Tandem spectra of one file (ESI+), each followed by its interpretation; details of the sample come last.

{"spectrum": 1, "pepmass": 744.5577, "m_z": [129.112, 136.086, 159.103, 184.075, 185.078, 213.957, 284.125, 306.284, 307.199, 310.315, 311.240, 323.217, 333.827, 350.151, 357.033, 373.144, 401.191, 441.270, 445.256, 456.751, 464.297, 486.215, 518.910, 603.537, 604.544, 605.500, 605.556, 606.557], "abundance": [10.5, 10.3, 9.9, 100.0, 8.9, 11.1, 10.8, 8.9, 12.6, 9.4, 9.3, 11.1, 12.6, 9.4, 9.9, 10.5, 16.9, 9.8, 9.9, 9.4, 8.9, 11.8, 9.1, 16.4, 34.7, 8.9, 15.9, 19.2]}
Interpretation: Losses from the precursor: C2H8NO4P to 603.537. Low-mass fragments fit 136.086 C7H10N3+. It comes off at 6.3 min.

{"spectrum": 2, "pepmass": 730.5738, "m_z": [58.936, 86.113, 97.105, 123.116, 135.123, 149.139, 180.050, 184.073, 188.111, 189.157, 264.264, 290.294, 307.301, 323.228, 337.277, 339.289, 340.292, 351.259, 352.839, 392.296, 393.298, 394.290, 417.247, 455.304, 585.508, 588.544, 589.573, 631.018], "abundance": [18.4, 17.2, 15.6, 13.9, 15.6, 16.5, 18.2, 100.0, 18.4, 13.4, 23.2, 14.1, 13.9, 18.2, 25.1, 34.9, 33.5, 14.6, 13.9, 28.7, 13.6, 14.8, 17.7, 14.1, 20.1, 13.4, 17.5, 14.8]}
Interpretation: Ion formula probably C41H81NO7P+. It comes off at 6.8 min.

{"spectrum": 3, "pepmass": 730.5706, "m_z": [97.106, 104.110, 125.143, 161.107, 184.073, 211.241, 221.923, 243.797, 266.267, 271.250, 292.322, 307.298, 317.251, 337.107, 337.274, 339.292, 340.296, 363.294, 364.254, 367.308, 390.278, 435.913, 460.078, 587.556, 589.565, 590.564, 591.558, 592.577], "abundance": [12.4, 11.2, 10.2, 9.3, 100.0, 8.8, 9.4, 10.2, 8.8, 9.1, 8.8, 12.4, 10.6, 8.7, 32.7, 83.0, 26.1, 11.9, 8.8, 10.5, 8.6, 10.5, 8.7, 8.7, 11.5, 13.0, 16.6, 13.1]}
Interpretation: Ion formula probably C41H81NO7P+. This scan alone may not settle the call. Estimated probability 0.67. It comes off at 7.3 min.
Peak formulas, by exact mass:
211.241 C15H31+
307.298 C21H39O+
337.274 C21H37O3+
339.292 C24H37N+•
589.565 C36H78O3P+ loss of C5H3NO4
590.564 C35H77NO3P+ loss of C6H4O4

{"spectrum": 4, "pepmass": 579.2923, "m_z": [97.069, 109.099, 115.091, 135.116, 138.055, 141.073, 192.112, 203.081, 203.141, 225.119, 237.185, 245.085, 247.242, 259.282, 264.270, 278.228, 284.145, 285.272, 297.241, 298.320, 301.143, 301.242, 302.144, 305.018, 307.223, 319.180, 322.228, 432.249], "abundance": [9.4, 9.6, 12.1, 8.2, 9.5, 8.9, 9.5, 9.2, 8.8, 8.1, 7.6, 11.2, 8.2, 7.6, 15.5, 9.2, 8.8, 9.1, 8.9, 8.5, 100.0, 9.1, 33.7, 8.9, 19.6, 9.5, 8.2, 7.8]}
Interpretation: Ion formula probably C32H44NaO8+. This scan alone may not settle the call. Estimated probability 0.81. It comes off at 7.4 min.
Peak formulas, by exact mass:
135.116 C10H15+
203.141 C12H20NaO+
237.185 C15H25O2+
247.242 C18H31+
307.223 C17H32NaO3+

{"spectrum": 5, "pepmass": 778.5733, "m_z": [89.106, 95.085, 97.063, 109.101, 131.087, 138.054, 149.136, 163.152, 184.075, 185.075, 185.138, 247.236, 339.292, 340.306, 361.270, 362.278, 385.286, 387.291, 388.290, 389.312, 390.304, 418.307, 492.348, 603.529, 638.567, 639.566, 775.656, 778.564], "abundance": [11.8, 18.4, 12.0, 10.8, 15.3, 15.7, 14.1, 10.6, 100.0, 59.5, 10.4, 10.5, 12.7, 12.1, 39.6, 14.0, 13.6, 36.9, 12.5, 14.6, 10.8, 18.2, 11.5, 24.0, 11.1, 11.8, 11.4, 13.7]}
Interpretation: Ion formula probably C45H81NO7P+. It comes off at 7.5 min.
Peak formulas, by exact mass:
95.085 C7H11+
109.101 C8H13+
138.054 C7H8NO2+
339.292 C24H37N+•
385.286 C22H42O3P+
418.307 C22H45NO4P+

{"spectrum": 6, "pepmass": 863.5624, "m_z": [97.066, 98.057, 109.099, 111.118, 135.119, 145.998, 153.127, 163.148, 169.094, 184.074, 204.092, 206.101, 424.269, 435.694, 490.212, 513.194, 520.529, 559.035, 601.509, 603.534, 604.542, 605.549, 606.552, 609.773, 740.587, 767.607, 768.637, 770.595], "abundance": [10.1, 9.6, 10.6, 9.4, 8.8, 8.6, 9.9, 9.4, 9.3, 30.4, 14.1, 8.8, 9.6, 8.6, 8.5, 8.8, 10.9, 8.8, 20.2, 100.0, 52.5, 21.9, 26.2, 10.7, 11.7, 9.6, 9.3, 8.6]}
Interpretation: Low-mass fragments fit 163.148 C12H19+, 97.066 C6H9O+. It comes off at 7.6 min.

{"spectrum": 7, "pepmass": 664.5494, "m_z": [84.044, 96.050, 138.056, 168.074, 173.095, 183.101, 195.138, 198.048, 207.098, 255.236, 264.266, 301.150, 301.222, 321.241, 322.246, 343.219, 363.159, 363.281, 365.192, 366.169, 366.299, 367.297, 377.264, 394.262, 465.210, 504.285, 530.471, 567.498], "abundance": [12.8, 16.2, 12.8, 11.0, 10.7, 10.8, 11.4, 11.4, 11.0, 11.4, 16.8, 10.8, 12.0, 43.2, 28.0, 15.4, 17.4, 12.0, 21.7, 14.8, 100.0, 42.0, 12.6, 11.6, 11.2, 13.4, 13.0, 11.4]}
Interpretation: Ion formula probably C40H74NO6+. This scan alone may not settle the call. It comes off at 7.8 min.

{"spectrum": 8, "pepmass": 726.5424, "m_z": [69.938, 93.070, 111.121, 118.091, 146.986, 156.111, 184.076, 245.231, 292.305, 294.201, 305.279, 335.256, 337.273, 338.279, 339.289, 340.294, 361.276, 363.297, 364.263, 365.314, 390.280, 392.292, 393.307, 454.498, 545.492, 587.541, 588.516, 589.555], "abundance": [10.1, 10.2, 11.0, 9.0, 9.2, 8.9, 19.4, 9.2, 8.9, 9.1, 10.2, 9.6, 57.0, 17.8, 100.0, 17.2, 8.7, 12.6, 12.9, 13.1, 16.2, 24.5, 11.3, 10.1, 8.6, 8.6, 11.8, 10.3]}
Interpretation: C41H77NO7P+; most likely C41H76NO7P as [M+H]+. No structure assigned. Estimated probability 0.78. It comes off at 7.9 min.
Peak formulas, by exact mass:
93.070 C7H9+
335.256 C21H35O3+
337.273 C21H37O3+
338.279 C17H41NO3P+
339.289 C21H39O3+
364.263 C25H34NO+
390.280 C27H36NO+
392.292 C20H43NO4P+
454.498 C30H64NO+
545.492 C36H65O3+ loss of C5H12NO4P
587.541 C39H71O3+ loss of C2H6NO4P
589.555 C39H73O3+ loss of C2H4NO4P

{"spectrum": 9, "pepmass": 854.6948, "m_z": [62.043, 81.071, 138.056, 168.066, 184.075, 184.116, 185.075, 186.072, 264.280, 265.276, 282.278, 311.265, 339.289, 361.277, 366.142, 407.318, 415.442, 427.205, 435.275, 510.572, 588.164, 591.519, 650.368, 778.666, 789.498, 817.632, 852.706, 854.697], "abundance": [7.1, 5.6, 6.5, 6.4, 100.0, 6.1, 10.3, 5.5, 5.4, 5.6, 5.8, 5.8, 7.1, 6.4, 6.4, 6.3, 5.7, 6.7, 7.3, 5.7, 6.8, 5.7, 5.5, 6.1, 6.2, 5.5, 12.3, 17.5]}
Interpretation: Tentatively the lipid PC O-42:3 (C50H96NO7P, [M+H]+). This scan alone may not settle the call. Estimated probability 0.69. It comes off at 7.9 min.
Peak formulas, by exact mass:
168.066 C8H10NO3+
282.278 C18H36NO+
339.289 C21H39O3+
778.666 C44H93NO7P+ loss of C6H4
854.697 precursor

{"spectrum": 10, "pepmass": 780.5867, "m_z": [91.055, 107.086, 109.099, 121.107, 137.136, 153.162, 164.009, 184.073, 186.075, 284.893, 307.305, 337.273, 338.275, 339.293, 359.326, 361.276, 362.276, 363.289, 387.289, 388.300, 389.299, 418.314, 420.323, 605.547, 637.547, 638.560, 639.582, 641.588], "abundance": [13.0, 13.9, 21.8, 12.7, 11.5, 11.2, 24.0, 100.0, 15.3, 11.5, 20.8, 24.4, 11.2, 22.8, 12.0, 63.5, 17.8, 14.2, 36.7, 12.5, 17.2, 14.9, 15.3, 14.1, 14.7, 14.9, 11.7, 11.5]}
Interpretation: Ion formula probably C45H83NO7P+. This scan alone may not settle the call. Estimated probability 0.69. It comes off at 8.1 min.
Peak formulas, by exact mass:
91.055 C7H7+
107.086 C8H11+
337.273 C21H37O3+
339.293 C24H37N+•
363.289 C23H39O3+
387.289 C25H39O3+
388.300 C28H38N+
420.323 C22H47NO4P+
605.547 C39H73O4+ loss of C6H10NO3P
638.560 C39H77NO3P+ loss of C6H6O4
639.582 C40H80O3P+ loss of C5H3NO4
641.588 C43H77O3+ loss of C2H6NO4P

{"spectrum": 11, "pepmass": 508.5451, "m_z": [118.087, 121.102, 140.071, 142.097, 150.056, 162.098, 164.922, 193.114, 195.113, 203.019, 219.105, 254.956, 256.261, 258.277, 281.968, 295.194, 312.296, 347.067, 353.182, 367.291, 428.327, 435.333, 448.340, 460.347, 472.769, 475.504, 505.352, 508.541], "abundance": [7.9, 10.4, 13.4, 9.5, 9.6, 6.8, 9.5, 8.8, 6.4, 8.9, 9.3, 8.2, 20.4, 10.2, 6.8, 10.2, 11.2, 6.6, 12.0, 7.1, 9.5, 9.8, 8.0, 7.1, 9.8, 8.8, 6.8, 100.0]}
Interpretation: Ion formula probably C34H70NO+. It comes off at 8.1 min.

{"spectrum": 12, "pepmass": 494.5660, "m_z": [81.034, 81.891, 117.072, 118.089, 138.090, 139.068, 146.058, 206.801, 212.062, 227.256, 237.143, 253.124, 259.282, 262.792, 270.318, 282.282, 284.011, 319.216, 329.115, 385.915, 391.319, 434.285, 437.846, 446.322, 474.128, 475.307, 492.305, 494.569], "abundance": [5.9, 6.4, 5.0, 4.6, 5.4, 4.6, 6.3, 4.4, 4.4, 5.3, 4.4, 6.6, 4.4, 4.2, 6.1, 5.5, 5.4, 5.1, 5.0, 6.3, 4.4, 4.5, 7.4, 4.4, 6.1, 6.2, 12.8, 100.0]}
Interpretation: Ion formula probably C34H72N+. This scan alone may not settle the call. It comes off at 8.2 min.

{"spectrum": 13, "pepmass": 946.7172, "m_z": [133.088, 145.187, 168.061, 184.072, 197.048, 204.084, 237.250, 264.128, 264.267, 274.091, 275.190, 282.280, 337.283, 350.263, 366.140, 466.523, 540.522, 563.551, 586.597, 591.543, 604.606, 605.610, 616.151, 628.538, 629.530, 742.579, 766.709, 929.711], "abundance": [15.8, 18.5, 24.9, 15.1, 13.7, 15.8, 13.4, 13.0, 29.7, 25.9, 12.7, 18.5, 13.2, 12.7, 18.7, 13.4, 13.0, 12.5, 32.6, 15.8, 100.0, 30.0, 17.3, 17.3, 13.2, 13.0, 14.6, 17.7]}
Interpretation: Ion formula probably C52H100NO13+. It comes off at 8.4 min.

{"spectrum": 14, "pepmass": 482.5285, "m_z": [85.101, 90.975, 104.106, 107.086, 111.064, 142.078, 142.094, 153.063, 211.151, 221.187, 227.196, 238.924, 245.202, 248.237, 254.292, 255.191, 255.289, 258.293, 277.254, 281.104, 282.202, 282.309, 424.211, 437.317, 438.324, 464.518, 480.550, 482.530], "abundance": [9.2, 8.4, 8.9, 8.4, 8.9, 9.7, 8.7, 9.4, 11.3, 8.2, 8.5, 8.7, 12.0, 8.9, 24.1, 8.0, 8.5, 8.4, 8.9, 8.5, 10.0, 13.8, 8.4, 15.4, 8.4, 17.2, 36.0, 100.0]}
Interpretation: Ion formula probably C32H68NO+. This scan alone may not settle the call. It comes off at 8.5 min.

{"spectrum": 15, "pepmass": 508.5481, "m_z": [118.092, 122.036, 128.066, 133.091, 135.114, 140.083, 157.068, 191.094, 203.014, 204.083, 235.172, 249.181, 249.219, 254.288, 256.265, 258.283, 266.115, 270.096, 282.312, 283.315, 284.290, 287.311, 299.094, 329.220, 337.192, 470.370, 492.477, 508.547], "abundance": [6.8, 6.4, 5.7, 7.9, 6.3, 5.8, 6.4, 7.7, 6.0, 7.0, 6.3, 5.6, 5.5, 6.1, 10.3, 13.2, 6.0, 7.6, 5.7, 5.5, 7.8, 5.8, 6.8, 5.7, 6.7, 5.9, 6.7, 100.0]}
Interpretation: Ion formula probably C34H70NO+. This scan alone may not settle the call. It comes off at 8.6 min.

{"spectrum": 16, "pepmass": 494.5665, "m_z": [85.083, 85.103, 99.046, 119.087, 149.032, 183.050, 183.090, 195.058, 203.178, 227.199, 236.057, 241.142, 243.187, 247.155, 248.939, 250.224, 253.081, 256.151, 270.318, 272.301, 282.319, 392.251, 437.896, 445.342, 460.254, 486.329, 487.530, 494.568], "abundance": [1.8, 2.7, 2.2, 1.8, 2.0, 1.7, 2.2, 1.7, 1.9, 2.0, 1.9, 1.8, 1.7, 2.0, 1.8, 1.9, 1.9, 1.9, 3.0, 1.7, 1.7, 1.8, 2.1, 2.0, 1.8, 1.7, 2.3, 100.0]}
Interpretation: Ion formula probably C34H72N+. This scan alone may not settle the call. It comes off at 8.7 min.

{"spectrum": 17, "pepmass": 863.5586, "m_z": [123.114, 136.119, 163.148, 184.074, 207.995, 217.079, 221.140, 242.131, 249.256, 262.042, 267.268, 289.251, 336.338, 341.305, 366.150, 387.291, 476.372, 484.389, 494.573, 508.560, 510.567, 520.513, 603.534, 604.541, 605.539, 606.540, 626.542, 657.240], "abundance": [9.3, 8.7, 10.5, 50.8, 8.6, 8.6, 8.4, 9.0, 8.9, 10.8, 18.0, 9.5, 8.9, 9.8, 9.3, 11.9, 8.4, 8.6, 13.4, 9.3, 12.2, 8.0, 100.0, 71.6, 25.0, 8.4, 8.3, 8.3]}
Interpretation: Low-mass fragments fit 163.148 C12H19+. It comes off at 8.9 min.

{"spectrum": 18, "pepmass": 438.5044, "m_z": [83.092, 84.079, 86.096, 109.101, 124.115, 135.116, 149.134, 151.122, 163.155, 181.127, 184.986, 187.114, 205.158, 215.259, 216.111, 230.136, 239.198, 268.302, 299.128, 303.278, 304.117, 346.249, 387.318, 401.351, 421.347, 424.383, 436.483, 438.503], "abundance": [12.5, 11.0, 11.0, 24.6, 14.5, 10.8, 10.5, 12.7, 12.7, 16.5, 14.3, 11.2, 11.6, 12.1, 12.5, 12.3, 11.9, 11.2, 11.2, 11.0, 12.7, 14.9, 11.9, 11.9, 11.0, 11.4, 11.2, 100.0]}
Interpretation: Ion formula probably C30H64N+. This scan alone may not settle the call. Some main peaks are unassigned, so the spectrum may be mixed. It comes off at 9.2 min.

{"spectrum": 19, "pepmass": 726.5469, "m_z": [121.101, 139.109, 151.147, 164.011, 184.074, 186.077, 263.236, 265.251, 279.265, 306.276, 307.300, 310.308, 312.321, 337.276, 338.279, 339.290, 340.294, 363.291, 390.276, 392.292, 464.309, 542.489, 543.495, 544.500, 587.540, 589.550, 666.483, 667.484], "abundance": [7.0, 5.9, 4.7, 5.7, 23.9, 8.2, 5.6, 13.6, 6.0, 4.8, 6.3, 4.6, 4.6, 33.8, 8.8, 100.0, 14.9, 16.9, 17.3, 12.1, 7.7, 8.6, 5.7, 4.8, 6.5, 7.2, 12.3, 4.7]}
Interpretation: C41H77NO7P+; most likely C41H76NO7P as [M+H]+. No structure assigned. Estimated probability 0.91. It comes off at 9.5 min.
Peak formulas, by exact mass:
121.101 C9H13+
151.147 C11H19+
164.011 C4H7NO4P+
186.077 C8H12NO4+
263.236 C18H31O+
265.251 C18H33O+
307.300 C21H39O+
310.308 C20H40NO+
339.290 C21H39O3+
390.276 C20H41NO4P+
587.540 C39H71O3+ loss of C2H6NO4P
666.483 C38H69NO6P+ loss of C3H8O

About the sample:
Acquired on: maXis
Run type: blank
Data set: WinCF pH Experiments
